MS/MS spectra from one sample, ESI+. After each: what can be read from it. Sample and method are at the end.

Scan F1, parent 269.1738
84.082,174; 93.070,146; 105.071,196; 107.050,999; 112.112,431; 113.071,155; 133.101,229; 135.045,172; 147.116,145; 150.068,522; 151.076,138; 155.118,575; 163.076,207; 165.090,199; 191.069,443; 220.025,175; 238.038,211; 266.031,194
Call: By mass alone: 147.116 C11H15+, 133.101 C10H13+, 112.112 C7H14N+, 107.050 C7H7O+, 93.070 C7H9+, 84.082 C5H10N+. No confident formula. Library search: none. tR 3.3 min.

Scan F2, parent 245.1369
81.070,84 C6H9+; 91.054,88 C7H7+; 93.071,126; 105.071,96; 107.086,143 C8H11+; 119.084,201 C9H11+; 121.065,74 C8H9O+; 121.101,999 C9H13+; 122.103,96; 131.085,124 C10H11+; 135.117,370 C10H15+; 145.100,365 C11H13+; 149.097,355 C10H13O+ (C2H8O4 lost); 163.111,652 C11H15O+ (CH6O4 lost); 191.102,161; 205.016,138; 223.026,111; 241.035,176
Call: Ion C12H21O5+, likely [M+H]+ of C12H20O5; structure open. tR 3.5 min.

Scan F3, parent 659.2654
84.082,34; 163.058,89; 309.115,36; 329.141,70; 330.147,41; 335.136,259; 474.199,134; 475.203,148; 476.210,56; 492.201,32; 494.202,37; 615.277,999 C32H40N4NaO7+ (CO2 lost); 616.280,414; 617.276,81; 631.243,57; 632.243,33; 657.295,33; 657.361,457
Call: Ion C33H40N4NaO9+, likely [M+Na]+ of C33H40N4O9; structure open. Another ion of the same compound would help confirm this. tR 3.9 min.

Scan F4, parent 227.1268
79.057,129; 81.071,110; 91.056,118; 93.072,203; 107.086,180; 116.985,60; 119.086,133 C9H11+; 121.101,999 C9H13+; 131.085,207 C10H11+ (C2H8O4 lost); 135.116,220 C10H15+ (C2H4O4 lost); 145.101,302 C11H13+ (CH6O4 lost); 149.095,215 C10H13O+ (C2H6O3 lost); 156.973,104; 163.113,452; 166.960,57; 174.985,229; 184.967,114; 191.104,103 C12H15O2+ (2 H2O lost)
Call: Tentative composition C12H19O4+. Another ion of the same compound would help confirm this. tR 3.5 min.

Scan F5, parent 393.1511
84.081,32; 120.081,36; 136.073,49; 204.085,67; 216.087,999; 217.092,149; 218.102,78; 226.071,34; 230.103,189; 240.087,466; 241.093,92; 246.097,139; 258.095,45; 268.080,110; 272.115,39; 300.109,652 C14H14N5O3+ (C2H7NO3 lost); 301.109,95; 393.152,55 precursor
Call: Tentatively COC(=O)NC(C(=O)OC)C(O)Cc1c(C)nc2n(C)c3nc[nH]c3c(=O)n12 (C16H20N6O6, [M+H]+). tR 3.3 min.
Possible structures for C16H20N6O6 [M+H]+ (probability): COC(=O)NC(C(=O)OC)C(O)Cc1c(C)nc2n(C)c3nc[nH]c3c(=O)n12: 0.65; COC(=O)NC(CC(O)c1c(C)nc2n(C)c3nc[nH]c3c(=O)n12)C(=O)OC (in silico): 0.03; none of these: 0.32

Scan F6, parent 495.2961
100.076,38 C5H10NO+; 112.112,66 C7H14N+; 129.138,43 C7H17N2+; 155.117,98 C8H15N2O+; 225.090,67 C15H13O2+; 229.202,24 C11H25N4O+; 253.085,28 C16H13O3+; 271.096,25; 350.174,45 C22H24NO3+; 421.212,93 C25H29N2O4+ (C3H10N2 lost); 422.215,29; 452.254,88 C26H34N3O4+ (C2H5N lost); 453.257,27; 466.270,272 C27H36N3O4+ (CH3N lost); 467.273,93; 478.270,117 C28H36N3O4+ (NH3 lost); 479.273,39; 495.296,999 precursor
Call: Ion C28H39N4O4+, likely [M+H]+ of C28H38N4O4; structure open. tR 3.3 min.
Possible structures for C28H38N4O4 [M+H]+ (probability): O=C1CC2NCCCNCCCCN(CCCN1)C(=O)CCc1ccc(O)c(c1)Oc1ccc2cc1 (in silico): 0.17; none of these: 0.83

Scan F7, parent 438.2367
110.072,96; 119.050,89; 129.103,79; 147.043,999 C9H7O2+; 148.048,108; 201.055,350; 204.101,851 C12H14NO2+; 205.103,118; 218.115,118 C13H16NO2+; 221.126,79 C12H17N2O2+; 256.059,390 C14H10NO4+; 275.175,303 C16H23N2O2+; 291.065,78; 292.199,539 C16H26N3O2+; 293.206,112; 323.088,227; 368.884,83; 422.160,82
Call: Tentatively Dicoumaroyl Spermidine, O=C(C=Cc1ccc(O)cc1)NCCCCNCCCNC(=O)C=Cc1ccc(O)cc1 (C25H31N3O4, [M+H]+). tR 3.7 min.
Possible structures for C25H31N3O4 [M+H]+ (probability): Dicoumaroyl Spermidine, O=C(C=Cc1ccc(O)cc1)NCCCCNCCCNC(=O)C=Cc1ccc(O)cc1: 0.52; O=C1CC(c2ccc(O)cc2)NCCCN(C(=O)C=Cc2ccc(O)cc2)CCCCN1: 0.18; none of these: 0.30

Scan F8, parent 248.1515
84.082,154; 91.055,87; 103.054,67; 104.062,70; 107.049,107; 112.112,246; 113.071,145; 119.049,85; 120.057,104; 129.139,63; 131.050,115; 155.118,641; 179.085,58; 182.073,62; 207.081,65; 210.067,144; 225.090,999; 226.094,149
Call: By mass alone: 129.139 C7H17N2+, 113.071 C5H9N2O+, 112.112 C7H14N+. No confident formula. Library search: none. tR 3.3 min.

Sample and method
Species: Mus musculus
Instrument: maXis
Preparation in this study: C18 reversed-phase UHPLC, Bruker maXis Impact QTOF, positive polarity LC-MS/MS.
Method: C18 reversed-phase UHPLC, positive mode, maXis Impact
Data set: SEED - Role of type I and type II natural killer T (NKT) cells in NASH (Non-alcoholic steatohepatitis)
